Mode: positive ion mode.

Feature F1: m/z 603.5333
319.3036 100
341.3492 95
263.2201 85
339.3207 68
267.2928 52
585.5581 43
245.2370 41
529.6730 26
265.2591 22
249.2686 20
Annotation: Ion formula probably C39H71O4+. Elutes at 21.6 min.

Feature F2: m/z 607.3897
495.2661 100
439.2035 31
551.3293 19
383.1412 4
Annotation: Likely formula C38H55O4P ([M+H]+, ion C38H56O4P+). Class: Organic phosphoric acids and derivatives. Estimated probability 0.88. Elutes at 21.4 min.
Peak assignments: 383.1412 C22H24O4P+; 439.2035 C26H32O4P+; 495.2661 C30H40O4P+; 551.3293 C34H48O4P+ (C4H8 lost)
Ranked candidates for C38H55O4P [M+H]+: 0.16 CC(C)(C)c1ccc(OP(=O)(Oc2ccc(C(C)(C)C)cc2C(C)(C)C)Oc2ccc(C(C)(C)C)cc2C(C)(C)C)cc1 (in silico); 0.04 (2-tert-butylphenyl) bis(2,4-ditert-butylphenyl) phosphate, CC(C)(C)c1ccc(OP(=O)(Oc2ccccc2C(C)(C)C)Oc2ccc(C(C)(C)C)cc2C(C)(C)C)c(C(C)(C)C)c1; 0.80 none of these

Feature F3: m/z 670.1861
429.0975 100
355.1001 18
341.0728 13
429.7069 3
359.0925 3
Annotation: Reads as siloxane background ion. This scan alone may not settle the call. Estimated probability 0.93. Elutes at 21.4 min.

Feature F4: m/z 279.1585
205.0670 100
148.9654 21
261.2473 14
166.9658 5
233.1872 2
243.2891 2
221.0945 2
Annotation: Ion formula probably C16H23O4+. Much of the strong signal is not assigned to this ion. Elutes at 21.4 min.

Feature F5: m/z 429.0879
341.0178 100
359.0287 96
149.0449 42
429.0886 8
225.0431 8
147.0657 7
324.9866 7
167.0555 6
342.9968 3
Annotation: Reads as siloxane background ion. Estimated probability 0.95. Elutes at 21.9 min.

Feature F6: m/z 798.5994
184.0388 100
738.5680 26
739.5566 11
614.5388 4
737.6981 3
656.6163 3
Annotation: Likely formula C45H84NO8P ([M+H]+, ion C45H85NO8P+). Estimated probability 0.72. Elutes at 21.4 min.
Peak assignments: 184.0388 C11H6NO2+

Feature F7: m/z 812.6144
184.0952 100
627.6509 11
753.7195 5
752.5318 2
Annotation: Ion formula probably C46H87NO8P+. Elutes at 21.5 min.

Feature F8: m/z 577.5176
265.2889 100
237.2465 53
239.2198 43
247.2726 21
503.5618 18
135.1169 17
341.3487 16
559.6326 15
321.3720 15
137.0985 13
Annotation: Ion formula probably C37H69O4+. Elutes at 21.1 min.

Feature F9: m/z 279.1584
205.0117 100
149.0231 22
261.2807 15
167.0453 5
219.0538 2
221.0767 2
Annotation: Likely formula C16H22O4 ([M+H]+, ion C16H23O4+). Much of the strong signal is not assigned to this ion. Elutes at 21.1 min.

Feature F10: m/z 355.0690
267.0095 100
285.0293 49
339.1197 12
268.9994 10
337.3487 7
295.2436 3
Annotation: Reads as siloxane background ion. This scan alone may not settle the call. Estimated probability 0.93. Elutes at 21.9 min.

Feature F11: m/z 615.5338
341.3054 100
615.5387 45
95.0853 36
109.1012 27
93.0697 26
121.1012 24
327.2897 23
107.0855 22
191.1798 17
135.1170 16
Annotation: Ion formula probably C40H71O4+. Class: Glycerolipids. Estimated probability 0.87. Elutes at 21.7 min.
Peak assignments: 93.0697 C7H9+; 95.0853 C7H11+; 107.0855 C8H11+; 109.1012 C8H13+; 121.1012 C9H13+; 135.1170 C10H15+; 191.1798 C14H23+; 327.2897 C20H39O3+; 341.3054 C21H41O3+; 615.5387 C40H71O4+ precursor

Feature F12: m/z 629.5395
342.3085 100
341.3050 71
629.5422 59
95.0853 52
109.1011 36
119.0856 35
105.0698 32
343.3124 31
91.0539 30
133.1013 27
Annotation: Ion formula probably C41H71O4+. What was isolated is the M+2 isotope of that ion. Estimated probability 0.84. Elutes at 21.3 min.

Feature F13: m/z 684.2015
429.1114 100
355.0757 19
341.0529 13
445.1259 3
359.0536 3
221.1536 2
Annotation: Reads as siloxane background ion. This scan alone may not settle the call. Estimated probability 0.93. Elutes at 22.0 min.

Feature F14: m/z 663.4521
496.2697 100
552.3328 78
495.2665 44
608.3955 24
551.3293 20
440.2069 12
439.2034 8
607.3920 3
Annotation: [M+H]+ of C42H63O4P, probably Tris(2,4-di-tert-butylphenyl)phosphate, CC(C)(C)c1ccc(OP(=O)(Oc2ccc(C(C)(C)C)cc2C(C)(C)C)Oc2ccc(C(C)(C)C)cc2C(C)(C)C)c(C(C)(C)C)c1. Elutes at 21.4 min.

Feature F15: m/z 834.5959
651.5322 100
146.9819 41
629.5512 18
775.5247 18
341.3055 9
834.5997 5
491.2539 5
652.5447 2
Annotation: Ion formula probably C46H86NNaO8P+. Estimated probability 0.59. Elutes at 22.0 min.
Peak assignments: 146.9819 C2H5NaO4P+; 341.3055 C21H41O3+; 491.2539 C25H41NaO6P+; 629.5512 C41H73O4+; 775.5247 C43H77NaO8P+ (C3H9N lost); 834.5997 C46H86NNaO8P+ precursor

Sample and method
Organism: Homo sapiens
MS platform: LTQ Orbitrap Velos
Study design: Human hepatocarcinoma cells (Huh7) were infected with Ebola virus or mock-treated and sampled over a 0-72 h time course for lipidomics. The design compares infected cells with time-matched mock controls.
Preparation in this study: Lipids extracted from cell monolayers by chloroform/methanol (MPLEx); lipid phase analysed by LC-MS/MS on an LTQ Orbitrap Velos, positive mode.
Time: 48 h
Method: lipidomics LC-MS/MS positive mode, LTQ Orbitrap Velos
Material: hepatocarcinoma cell line cells
Treatment: mock infection (no virus)
Extract: chloroform/methanol lipid phase (MPLEx)
Dataset: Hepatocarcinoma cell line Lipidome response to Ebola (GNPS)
